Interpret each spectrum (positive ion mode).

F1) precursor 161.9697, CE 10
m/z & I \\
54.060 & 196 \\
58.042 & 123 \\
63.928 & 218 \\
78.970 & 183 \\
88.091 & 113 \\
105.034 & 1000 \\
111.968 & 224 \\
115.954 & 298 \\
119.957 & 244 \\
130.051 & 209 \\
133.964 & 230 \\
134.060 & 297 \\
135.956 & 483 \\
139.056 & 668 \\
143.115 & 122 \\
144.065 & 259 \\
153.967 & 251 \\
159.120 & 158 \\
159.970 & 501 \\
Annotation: No annotation.

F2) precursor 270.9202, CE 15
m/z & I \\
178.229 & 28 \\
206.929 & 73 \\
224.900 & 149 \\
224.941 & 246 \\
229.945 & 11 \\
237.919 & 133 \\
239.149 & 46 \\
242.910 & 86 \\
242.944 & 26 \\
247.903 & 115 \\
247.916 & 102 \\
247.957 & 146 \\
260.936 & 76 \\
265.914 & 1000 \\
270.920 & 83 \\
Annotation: Likely inorganic or metal-containing ion. Estimated probability 0.80.

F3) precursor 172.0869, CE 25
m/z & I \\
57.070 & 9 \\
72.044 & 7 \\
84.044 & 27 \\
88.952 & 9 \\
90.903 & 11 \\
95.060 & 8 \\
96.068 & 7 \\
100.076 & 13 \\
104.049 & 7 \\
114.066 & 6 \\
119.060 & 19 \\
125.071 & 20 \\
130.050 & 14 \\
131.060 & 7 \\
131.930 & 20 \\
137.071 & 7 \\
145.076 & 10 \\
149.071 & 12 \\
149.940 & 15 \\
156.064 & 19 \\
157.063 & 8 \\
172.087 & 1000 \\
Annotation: Neutral losses: HCN to 145.076. By mass alone: 145.076 C9H9N2+, 131.060 C8H7N2+, 119.060 C7H7N2+, 104.049 C7H6N+, 57.070 C4H9+.

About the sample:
Organism listed for the study: Homo sapiens
Study: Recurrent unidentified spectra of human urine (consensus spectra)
